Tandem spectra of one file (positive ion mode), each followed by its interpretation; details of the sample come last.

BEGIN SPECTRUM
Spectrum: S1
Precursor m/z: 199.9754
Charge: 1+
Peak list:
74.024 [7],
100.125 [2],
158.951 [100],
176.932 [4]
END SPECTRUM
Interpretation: Likely inorganic or metal-containing ion. The spectrum may be mixed. tR 4.0 min. Collision energy 35.

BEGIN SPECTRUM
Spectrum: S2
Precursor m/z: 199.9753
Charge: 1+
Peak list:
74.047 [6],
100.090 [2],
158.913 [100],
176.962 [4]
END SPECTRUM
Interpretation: Likely inorganic or metal-containing ion. The spectrum may be mixed. tR 4.3 min. Collision energy 35.

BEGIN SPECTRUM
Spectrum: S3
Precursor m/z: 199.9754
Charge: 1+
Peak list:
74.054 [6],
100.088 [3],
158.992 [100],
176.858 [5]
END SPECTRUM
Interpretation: Likely inorganic or metal-containing ion. A better scan would help confirm this. The spectrum may be mixed. tR 4.4 min. Collision energy 35.

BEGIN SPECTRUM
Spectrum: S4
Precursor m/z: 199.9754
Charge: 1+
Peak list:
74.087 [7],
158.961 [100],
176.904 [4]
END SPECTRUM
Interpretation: Likely inorganic or metal-containing ion. A better scan would help confirm this. The spectrum may be mixed. tR 4.4 min. Collision energy 35.

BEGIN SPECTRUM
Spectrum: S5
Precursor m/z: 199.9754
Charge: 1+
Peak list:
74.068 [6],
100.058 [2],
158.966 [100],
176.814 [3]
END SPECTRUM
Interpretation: Likely inorganic or metal-containing ion. A better scan would help confirm this. The spectrum may be mixed. tR 4.5 min. Collision energy 35.

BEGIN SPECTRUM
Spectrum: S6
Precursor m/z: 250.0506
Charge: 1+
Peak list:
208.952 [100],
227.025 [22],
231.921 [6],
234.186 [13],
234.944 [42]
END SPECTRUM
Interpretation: Likely inorganic or metal-containing ion. A better scan would help confirm this. tR 4.5 min. Collision energy 35.

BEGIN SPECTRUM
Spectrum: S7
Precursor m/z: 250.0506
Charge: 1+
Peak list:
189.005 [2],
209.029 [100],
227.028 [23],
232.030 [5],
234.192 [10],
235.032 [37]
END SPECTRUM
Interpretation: Likely inorganic or metal-containing ion. A better scan would help confirm this. tR 4.6 min. Collision energy 35.

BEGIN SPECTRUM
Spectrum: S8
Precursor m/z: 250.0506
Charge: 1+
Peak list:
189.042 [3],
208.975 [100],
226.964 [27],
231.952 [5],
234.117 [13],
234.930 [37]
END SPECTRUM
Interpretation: Likely inorganic or metal-containing ion. tR 4.6 min. Collision energy 35.

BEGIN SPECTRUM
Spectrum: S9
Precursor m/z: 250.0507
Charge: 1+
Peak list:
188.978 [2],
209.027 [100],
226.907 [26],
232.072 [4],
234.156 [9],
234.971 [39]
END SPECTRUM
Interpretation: Likely inorganic or metal-containing ion. A better scan would help confirm this. tR 4.6 min. Collision energy 35.

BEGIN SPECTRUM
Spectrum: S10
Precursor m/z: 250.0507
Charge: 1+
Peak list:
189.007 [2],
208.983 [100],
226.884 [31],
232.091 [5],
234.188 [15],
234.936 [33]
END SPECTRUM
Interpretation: Likely inorganic or metal-containing ion. tR 4.7 min. Collision energy 35.

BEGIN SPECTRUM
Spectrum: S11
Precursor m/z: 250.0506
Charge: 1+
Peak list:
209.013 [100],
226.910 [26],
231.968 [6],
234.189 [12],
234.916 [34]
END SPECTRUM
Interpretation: Likely inorganic or metal-containing ion. A better scan would help confirm this. tR 4.7 min. Collision energy 35.

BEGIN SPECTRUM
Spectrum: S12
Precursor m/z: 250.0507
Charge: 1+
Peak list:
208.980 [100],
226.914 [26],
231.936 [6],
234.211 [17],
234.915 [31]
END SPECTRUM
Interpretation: Likely inorganic or metal-containing ion. tR 4.8 min. Collision energy 35.

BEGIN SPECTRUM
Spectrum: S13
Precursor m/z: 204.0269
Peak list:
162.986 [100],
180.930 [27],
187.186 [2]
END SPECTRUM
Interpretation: Likely inorganic or metal-containing ion. tR 4.8 min. Collision energy 35.

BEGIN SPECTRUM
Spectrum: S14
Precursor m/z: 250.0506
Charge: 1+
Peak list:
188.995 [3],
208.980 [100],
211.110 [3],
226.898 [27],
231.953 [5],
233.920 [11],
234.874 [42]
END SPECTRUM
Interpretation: Likely inorganic or metal-containing ion. tR 4.8 min. Collision energy 35.

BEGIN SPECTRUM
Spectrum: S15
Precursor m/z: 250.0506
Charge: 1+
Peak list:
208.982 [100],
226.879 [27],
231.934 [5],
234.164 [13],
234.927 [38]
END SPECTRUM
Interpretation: Likely inorganic or metal-containing ion. A better scan would help confirm this. tR 4.8 min. Collision energy 35.

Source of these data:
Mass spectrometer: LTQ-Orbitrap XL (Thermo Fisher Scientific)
Sample metadata: a blank or control run
Study: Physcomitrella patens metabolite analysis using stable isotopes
